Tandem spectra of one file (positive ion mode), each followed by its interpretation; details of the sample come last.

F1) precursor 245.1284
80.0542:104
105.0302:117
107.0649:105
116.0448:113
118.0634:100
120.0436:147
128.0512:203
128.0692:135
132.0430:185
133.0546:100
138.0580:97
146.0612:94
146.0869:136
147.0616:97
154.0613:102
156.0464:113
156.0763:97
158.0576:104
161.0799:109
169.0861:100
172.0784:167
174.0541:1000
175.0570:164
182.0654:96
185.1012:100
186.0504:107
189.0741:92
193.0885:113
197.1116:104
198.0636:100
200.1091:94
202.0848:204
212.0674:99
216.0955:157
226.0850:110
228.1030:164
C14H17N2O2+; most likely C14H16N2O2 as [M+H]+. No structure assigned. Some main peaks are unassigned, so the spectrum may be mixed. Retention time: 3.2 min.

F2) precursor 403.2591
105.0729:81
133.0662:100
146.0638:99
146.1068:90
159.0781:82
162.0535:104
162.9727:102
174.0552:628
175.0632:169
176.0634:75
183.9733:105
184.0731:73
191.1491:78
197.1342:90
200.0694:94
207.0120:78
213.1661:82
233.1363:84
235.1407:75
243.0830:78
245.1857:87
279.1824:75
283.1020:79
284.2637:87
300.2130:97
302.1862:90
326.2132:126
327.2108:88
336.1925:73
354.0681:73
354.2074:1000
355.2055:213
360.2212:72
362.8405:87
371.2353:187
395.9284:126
Best ion formula, uncertain: C23H35N2O4+. (p = 0.51). Retention time: 6.3 min.
Peak assignments: 174.0552 = C10H8NO2+; 175.0632 = C10H9NO2+•; 200.0694 = C12H10NO2+; 245.1857 = C12H25N2O3+; 326.2132 = C21H28NO2+ loss of C2H7NO2; 354.2074 = C22H28NO3+ loss of CH7NO

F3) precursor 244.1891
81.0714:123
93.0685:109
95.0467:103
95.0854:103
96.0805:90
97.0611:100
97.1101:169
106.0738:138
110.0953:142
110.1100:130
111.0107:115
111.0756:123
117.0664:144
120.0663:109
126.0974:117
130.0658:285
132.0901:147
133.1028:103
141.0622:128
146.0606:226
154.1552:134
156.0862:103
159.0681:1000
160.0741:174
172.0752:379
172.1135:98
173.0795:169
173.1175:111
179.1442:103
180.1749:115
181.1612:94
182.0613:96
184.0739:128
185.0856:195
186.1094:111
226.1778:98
Fragments with one fitting formula: 173.1175 C9H17O3+, 96.0805 C6H10N+, 95.0854 C7H11+. No confident formula. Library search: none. Retention time: 4.9 min.

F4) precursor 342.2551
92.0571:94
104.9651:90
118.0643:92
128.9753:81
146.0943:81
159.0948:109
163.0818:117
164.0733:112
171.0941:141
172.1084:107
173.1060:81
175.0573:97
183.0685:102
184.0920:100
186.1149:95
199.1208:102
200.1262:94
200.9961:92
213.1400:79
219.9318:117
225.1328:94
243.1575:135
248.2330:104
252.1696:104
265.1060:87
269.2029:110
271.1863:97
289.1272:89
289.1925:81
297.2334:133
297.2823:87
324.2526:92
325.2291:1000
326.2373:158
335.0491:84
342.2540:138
Neutral losses: NH3 to 325.2291, CH3NO to 297.2334. Fragments with one fitting formula: 118.0643 C8H8N+. Tentative formulas, best first: C18H36N3OS+ 0.11. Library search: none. Retention time: 5.6 min.

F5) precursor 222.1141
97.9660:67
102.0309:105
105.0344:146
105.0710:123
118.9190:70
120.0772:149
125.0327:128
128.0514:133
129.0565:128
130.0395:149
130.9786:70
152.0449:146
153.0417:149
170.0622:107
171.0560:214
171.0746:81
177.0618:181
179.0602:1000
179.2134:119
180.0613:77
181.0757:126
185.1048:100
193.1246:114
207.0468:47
No confident formula. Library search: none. Retention time: 3.9 min.

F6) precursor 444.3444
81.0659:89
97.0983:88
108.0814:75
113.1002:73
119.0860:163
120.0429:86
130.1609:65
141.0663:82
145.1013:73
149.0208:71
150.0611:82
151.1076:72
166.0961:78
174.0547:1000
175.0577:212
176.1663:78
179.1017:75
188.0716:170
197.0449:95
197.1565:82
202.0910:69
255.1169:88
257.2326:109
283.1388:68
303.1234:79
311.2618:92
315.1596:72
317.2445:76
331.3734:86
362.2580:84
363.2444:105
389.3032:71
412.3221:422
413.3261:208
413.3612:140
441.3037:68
Fragments with one fitting formula: 145.1013 C11H13+, 119.0860 C9H11+, 108.0814 C7H10N+. Tentative formulas, best first: C28H46NO3+ 0.12. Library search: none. Retention time: 11.5 min.

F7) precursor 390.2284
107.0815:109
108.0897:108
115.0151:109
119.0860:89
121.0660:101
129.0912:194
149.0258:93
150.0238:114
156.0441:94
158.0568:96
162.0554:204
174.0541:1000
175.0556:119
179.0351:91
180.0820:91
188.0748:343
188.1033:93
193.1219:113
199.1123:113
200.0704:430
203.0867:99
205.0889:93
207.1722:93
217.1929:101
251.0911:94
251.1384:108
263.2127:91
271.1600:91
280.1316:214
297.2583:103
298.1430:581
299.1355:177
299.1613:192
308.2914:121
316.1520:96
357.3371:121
Best ion formula, uncertain: C22H32NO5+. Retention time: 6.9 min.

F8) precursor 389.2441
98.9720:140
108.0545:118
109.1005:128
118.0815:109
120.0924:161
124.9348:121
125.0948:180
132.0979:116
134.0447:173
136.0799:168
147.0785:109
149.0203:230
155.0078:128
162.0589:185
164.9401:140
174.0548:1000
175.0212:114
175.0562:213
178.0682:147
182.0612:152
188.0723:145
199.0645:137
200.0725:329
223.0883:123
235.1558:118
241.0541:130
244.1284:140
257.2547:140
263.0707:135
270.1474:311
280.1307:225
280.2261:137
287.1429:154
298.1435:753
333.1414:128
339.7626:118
C22H33N2O4+; most likely C22H32N2O4 as [M+H]+. No structure assigned. Some main peaks are unassigned, so the spectrum may be mixed. Retention time: 5.2 min.

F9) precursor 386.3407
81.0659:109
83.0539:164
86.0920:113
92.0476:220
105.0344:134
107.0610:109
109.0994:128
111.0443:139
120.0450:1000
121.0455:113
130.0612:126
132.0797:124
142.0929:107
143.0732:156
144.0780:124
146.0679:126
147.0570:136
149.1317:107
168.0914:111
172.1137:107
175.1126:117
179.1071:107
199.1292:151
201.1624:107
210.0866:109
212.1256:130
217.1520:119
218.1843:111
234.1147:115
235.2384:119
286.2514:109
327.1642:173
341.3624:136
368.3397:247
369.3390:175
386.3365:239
Fragments with one fitting formula: 149.1317 C11H17+, 111.0443 C6H7O2+. Tentative formulas, best first: C26H44NO+ 0.23. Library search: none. Retention time: 11.8 min.

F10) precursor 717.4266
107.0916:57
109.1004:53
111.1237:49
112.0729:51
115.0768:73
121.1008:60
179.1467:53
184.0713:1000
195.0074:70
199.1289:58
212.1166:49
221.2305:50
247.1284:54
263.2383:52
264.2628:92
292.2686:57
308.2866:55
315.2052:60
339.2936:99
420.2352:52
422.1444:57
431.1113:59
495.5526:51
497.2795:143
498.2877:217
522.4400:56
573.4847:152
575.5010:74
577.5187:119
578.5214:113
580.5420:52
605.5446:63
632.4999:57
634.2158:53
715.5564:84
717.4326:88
Fragments with one fitting formula: 121.1008 C9H13+, 109.1004 C8H13+. No confident formula. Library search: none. Retention time: 11.7 min.

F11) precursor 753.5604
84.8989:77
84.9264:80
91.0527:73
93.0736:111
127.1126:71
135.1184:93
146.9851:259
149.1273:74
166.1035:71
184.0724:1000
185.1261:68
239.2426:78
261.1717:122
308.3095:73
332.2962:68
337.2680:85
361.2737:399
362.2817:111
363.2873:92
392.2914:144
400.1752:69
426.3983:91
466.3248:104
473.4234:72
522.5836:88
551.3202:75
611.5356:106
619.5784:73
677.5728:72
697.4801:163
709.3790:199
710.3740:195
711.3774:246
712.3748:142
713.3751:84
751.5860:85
Fragments with one fitting formula: 149.1273 C6H17N2O2+, 127.1126 C8H15O+. No confident formula. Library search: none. Retention time: 11.2 min.

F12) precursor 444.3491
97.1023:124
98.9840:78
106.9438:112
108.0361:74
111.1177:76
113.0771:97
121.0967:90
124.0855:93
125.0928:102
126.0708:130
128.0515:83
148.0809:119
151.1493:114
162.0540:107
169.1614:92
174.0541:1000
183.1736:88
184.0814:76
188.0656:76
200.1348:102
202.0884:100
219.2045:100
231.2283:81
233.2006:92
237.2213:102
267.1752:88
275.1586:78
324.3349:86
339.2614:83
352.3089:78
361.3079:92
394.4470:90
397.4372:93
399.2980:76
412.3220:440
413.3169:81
Neutral losses: CH4O to 412.3220. Fragments with one fitting formula: 121.0967 C4H13N2O2+, 111.1177 C8H15+. Tentative formulas, best first: C28H46NO3+ 0.31. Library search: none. Retention time: 11.5 min.

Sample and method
Study organism: Pseudomonas aeruginosa group
Mass spectrometer: maXis
Study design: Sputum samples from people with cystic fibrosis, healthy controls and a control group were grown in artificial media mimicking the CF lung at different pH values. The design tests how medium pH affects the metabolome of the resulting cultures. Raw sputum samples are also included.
Sample metadata: setting: pH 7.5; health: cystic fibrosis; material: sputum culture in artificial CF medium
Data set: WinCF pH Experiments
MassIVE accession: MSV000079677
